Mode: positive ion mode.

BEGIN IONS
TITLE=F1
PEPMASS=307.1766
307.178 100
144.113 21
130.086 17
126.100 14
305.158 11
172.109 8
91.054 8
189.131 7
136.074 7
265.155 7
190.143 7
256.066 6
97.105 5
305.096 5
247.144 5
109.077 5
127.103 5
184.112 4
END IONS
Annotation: Ion C15H23N4O3+, likely [M+H]+ of C15H22N4O3; structure open. Estimated probability 0.81. RT 3.0 min.

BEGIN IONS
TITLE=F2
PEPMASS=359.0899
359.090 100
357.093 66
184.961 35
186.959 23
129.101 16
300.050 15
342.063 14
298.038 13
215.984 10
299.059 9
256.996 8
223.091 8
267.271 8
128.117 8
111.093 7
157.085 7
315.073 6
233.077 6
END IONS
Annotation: Mass differences fit NH3 to 342.063. Small ions: 128.117 C6H14N3+. RT 3.6 min.

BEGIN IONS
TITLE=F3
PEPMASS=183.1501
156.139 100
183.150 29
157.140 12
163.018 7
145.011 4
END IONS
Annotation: Mass differences fit HCN to 156.139. Ion C10H19N2O+, likely [M+H]+ of C10H18N2O; structure open. A better scan would help confirm this. Estimated probability 0.89. RT 4.2 min.

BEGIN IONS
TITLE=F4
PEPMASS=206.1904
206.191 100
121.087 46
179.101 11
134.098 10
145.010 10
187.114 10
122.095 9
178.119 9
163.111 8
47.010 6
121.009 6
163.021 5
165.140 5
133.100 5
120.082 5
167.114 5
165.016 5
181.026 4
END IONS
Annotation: Main product ions: 133.100 C10H13+, 120.082 C8H10N+. Ion C14H24N+, likely [M+H]+ of C14H23N; structure open. RT 5.2 min.

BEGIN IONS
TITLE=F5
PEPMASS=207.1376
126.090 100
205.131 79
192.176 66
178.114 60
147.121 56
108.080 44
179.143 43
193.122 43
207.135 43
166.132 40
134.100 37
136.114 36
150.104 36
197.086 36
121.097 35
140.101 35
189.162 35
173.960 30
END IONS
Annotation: Mass differences fit CO to 179.143. Tentative composition C13H19O2+. Much of the strong signal is not assigned to this ion. RT 5.6 min.

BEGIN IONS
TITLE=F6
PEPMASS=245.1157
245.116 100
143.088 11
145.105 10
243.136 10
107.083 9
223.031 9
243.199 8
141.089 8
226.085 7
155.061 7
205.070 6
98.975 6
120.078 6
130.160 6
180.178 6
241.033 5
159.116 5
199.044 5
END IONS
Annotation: Mass differences fit C3H2O3 to 159.116. The ion is C13H18NaO3+. Another ion of the same compound would help confirm this. RT 5.7 min.

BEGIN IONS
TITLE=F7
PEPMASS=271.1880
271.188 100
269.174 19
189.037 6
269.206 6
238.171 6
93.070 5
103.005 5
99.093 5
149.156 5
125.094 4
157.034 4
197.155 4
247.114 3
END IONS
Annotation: Unknown. RT 5.8 min.

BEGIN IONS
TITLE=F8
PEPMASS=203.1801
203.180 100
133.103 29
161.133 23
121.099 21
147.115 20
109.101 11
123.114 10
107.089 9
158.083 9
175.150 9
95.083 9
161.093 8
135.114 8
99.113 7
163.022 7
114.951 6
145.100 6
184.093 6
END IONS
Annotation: Mass differences fit C2H4 to 175.150, C3H6 to 161.133. Peaks explained: 175.150 C13H19+, 161.133 C12H17+, 133.103 C10H13+, 109.101 C8H13+. The ion is C15H23+. RT 6.2 min.

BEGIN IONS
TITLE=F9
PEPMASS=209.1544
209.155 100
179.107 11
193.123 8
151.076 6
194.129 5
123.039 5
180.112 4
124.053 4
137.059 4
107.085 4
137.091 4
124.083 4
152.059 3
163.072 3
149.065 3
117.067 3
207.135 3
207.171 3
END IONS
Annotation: Fragment formulas: 193.123 C12H17O2+, 179.107 C11H15O2+, 151.076 C9H11O2+, 137.059 C8H9O2+, 107.085 C8H11+. Tentative composition C13H21O2+. RT 6.2 min.

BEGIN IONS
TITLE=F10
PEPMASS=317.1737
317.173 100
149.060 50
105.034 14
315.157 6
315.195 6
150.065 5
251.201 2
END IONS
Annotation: Tentative composition C17H26NaO4+. Estimated probability 0.67. RT 6.6 min.

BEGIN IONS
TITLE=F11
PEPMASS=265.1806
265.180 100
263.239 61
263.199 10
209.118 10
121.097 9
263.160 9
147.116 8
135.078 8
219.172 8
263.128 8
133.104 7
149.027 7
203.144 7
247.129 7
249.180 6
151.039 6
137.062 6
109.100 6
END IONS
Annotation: Mass differences fit C4H8 to 209.118. Tentative composition C16H25O3+. A better scan would help confirm this. RT 6.7 min.

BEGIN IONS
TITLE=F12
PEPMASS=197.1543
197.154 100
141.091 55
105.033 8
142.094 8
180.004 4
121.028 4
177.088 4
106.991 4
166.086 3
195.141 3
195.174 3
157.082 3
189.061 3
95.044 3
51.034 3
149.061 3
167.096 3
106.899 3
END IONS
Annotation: Mass differences fit C4H8 to 141.091. Ion C12H21O2+, likely [M+H]+ of C12H20O2; structure open. Estimated probability 0.80. RT 6.9 min.

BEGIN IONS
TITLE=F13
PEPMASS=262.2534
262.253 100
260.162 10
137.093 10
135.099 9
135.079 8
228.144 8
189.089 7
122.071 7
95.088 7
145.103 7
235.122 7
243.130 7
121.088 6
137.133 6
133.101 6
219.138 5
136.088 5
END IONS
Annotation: Tentative composition C18H32N+. A better scan would help confirm this. RT 6.9 min.

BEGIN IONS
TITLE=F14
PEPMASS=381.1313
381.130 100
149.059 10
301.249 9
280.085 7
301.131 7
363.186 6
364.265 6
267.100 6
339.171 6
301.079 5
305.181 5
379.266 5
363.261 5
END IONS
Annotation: Tentative composition C20H22NaO6+. A better scan would help confirm this. RT 6.9 min.

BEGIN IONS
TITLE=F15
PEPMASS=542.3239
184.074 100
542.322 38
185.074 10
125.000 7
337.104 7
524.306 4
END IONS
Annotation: Fragments: 184.074 C5H15NO4P+, 125.000 C2H6O4P+. Likely the lipid LPC 20:5 (C28H48NO7P, [M+H]+). Estimated probability 0.80. RT 7.0 min.

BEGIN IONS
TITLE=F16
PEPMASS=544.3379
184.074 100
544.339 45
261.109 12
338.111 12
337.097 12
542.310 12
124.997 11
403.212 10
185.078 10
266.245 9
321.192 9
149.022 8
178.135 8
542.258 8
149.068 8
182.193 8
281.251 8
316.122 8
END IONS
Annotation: Fragments: 261.109 C8H22O7P+, 184.074 C5H15NO4P+. Ion C28H51NO7P+, likely [M+H]+ of C28H50NO7P; structure open. Estimated probability 0.73. RT 7.2 min.

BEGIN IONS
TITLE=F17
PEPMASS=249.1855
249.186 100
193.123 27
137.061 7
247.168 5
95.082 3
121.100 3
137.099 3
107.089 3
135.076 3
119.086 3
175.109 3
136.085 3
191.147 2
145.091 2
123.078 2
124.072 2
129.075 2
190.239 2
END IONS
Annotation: Mass differences fit C4H8 to 193.123. Ion C16H25O2+, likely [M+H]+ of C16H24O2; structure open. RT 7.5 min.

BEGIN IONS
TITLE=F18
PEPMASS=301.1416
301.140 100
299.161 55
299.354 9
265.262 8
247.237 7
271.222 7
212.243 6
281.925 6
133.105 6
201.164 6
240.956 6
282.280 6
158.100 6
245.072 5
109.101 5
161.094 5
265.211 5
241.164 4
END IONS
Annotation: Tentative composition C16H22NaO4+. A better scan would help confirm this. RT 7.6 min.

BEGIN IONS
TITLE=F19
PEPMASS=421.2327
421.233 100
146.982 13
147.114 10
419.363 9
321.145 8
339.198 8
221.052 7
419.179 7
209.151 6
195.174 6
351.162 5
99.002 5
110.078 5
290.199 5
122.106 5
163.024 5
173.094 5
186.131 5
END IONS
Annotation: [M+Na]+ of C18H39O7P; best candidate, uncertain: Tri(butoxyethyl)phosphate, CCCCOCCOP(=O)(OCCOCCCC)OCCOCCCC. RT 7.7 min.

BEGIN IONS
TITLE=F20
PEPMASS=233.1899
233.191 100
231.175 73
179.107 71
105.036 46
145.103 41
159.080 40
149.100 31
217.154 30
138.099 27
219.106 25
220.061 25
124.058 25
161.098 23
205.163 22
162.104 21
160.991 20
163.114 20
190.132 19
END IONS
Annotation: Tentative composition C16H25O+. Much of the strong signal is not assigned to this ion. RT 7.7 min.

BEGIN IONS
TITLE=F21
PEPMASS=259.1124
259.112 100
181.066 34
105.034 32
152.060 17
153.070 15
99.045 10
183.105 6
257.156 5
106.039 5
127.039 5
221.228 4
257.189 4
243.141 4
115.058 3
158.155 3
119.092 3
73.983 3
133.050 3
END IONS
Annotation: Mass differences fit C6H6 to 181.066. RT 7.9 min.

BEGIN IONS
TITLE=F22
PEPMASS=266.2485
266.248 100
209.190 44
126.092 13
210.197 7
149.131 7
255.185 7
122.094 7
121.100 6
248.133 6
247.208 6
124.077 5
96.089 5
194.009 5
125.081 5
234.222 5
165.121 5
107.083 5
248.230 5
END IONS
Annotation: Mass differences fit CH4O to 234.222. Tentative composition C17H32NO+. RT 8.0 min.

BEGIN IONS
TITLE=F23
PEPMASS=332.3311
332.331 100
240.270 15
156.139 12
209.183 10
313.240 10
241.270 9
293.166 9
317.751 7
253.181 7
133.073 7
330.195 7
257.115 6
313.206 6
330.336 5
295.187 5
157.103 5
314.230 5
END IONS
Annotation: [M]+ of C23H42N; a weak lead is Benzyl-dimethyl-tetradecylammonium, CCCCCCCCCCCCCC[N+](C)(C)Cc1ccccc1 or something close to it. RT 8.0 min.

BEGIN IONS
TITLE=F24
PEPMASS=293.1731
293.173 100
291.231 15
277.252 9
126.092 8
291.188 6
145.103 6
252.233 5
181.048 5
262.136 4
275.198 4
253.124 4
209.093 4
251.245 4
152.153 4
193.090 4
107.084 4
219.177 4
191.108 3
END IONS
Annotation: Tentative composition C17H25O4+. A better scan would help confirm this. RT 8.1 min.

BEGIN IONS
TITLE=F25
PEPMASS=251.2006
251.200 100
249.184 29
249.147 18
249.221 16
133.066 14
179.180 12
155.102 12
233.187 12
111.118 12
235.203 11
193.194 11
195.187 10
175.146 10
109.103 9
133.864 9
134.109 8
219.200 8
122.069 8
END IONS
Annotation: Fragment formulas: 179.180 C13H23+, 133.066 C9H9O+, 111.118 C8H15+. Tentative composition C16H27O2+. RT 8.1 min.

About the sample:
Sample origin: Tunicata
Mass spectrometer: Bruker Maxis qTOF
Preparation in this study: Tunicate extracts analysed on a Bruker Maxis qTOF mass spectrometer.
Study design: Extracts of South African tunicates were profiled by LC-MS/MS for molecular networking. The runs are individual collected specimens with no designed comparison.
Setting: South Africa marine collection
Material: tunicate extract
Method: Bruker Maxis qTOF
Title: South African Tunicate Collection
